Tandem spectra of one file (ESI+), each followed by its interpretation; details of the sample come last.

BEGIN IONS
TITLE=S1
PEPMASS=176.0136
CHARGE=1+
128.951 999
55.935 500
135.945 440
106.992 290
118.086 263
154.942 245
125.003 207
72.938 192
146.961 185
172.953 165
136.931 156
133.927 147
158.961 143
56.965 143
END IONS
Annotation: Reads as inorganic or metal-containing ion. (p = 0.80). Retention 1.4 min.

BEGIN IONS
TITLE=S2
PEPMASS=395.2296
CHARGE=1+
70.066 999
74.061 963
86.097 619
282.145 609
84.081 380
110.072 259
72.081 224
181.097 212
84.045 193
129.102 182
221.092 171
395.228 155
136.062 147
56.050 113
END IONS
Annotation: Small ions: 129.102 C6H13N2O+, 110.072 C5H8N3+, 86.097 C5H12N+, 84.081 C5H10N+, 84.045 C4H6NO+, 74.061 C3H8NO+, 72.081 C4H10N+, 70.066 C4H8N+, 56.050 C3H6N+. Possible markers: 110.072 (histidine immonium), 84.081 (lysine or pipecolate immonium), 84.045 (glutamate or glutamine fragment). No formula scored well. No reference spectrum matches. Retention 2.1 min.

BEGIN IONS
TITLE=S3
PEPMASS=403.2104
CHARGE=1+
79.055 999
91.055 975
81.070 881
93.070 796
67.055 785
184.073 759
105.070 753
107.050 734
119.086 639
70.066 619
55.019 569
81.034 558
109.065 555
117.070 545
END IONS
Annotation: Small ions: 119.086 C9H11+, 117.070 C9H9+, 109.065 C7H9O+, 107.050 C7H7O+, 105.070 C8H9+, 93.070 C7H9+, 91.055 C7H7+, 81.070 C6H9+, 81.034 C5H5O+, 79.055 C6H7+, 70.066 C4H8N+, 67.055 C5H7+, 55.019 C3H3O+. Possible markers: 91.055 (benzyl or tropylium), 70.066 (proline immonium). No formula scored well. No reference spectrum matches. Retention 2.6 min.

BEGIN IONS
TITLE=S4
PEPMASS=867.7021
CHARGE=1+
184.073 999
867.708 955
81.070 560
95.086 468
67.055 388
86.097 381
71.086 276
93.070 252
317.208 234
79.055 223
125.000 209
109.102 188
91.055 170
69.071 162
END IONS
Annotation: Small ions: 109.102 C8H13+, 95.086 C7H11+, 93.070 C7H9+, 91.055 C7H7+, 86.097 C5H12N+, 81.070 C6H9+, 79.055 C6H7+, 71.086 C5H11+, 69.071 C5H9+, 67.055 C5H7+. Possible markers: 91.055 (benzyl or tropylium). No formula scored well. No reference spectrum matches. Retention 5.3 min.

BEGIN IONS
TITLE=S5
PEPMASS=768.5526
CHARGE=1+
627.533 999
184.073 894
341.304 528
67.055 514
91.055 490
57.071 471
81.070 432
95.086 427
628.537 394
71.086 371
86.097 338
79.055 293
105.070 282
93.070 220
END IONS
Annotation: Ion formula C43H79NO8P+; adduct and structure open. Likely class: Glycerophospholipids. (p = 0.99). Retention 5.5 min.
Peak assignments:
- 57.071 = C4H9+
- 67.055 = C5H7+
- 71.086 = C5H11+
- 79.055 = C6H7+
- 81.070 = C6H9+
- 86.097 = C5H12N+
- 91.055 = C7H7+
- 93.070 = C7H9+
- 95.086 = C7H11+
- 105.070 = C8H9+
- 184.073 = C5H15NO4P+
- 341.304 = C21H41O3+

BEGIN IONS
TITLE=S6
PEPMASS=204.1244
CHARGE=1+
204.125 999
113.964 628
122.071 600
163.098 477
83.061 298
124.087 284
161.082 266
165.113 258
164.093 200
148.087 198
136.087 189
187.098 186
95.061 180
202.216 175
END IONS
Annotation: Ion formula C10H14N5+; adduct and structure open. A better scan would help confirm this. (p = 0.90). Retention 5.6 min.
Peak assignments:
- 83.061 = C4H7N2+
- 95.061 = C5H7N2+
- 122.071 = C6H8N3+ (loss of C4H6N2)
- 124.087 = C6H10N3+ (loss of C4H4N2)
- 136.087 = C7H10N3+ (loss of C3H4N2)
- 148.087 = C8H10N3+ (loss of C2H4N2)
- 161.082 = C8H9N4+ (loss of C2H5N)
- 163.098 = C8H11N4+ (loss of C2H3N)
- 164.093 = C7H10N5+ (loss of C3H4)
- 165.113 = C8H13N4+ (loss of C2HN)
- 187.098 = C10H11N4+ (loss of NH3)
- 204.125 = C10H14N5+ (precursor)

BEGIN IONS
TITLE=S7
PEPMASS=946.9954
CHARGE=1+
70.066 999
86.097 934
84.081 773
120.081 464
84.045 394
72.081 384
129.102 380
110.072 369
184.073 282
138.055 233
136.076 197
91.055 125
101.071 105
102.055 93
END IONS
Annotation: Small ions: 120.081 C8H10N+, 110.072 C5H8N3+, 102.055 C4H8NO2+, 101.071 C4H9N2O+, 91.055 C7H7+, 86.097 C5H12N+, 84.081 C5H10N+, 84.045 C4H6NO+, 72.081 C4H10N+, 70.066 C4H8N+. Possible markers: 120.081 (phenylalanine immonium), 110.072 (histidine immonium), 84.081 (lysine or pipecolate immonium). No formula scored well. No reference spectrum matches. Retention 5.8 min.

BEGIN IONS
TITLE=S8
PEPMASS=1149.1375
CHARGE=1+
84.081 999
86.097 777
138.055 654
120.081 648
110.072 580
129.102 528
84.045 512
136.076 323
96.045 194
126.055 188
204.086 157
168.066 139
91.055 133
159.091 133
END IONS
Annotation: Small ions: 120.081 C8H10N+, 110.072 C5H8N3+, 96.045 C5H6NO+, 91.055 C7H7+, 86.097 C5H12N+, 84.081 C5H10N+, 84.045 C4H6NO+. Possible markers: 120.081 (phenylalanine immonium), 110.072 (histidine immonium), 84.081 (lysine or pipecolate immonium). No formula scored well. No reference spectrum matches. Retention 5.9 min.

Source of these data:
Source: Mus musculus
Instrument: Q Exactive
Sample metadata: extract: methanol-water (1:1); latitude and longitude as deposited: 35.19 N, 97.44 W; material: heart slices; method: C8 column, positive mode, Q Exactive
Title: Carnitine Heart Slices Positive Mode 452019
Accession: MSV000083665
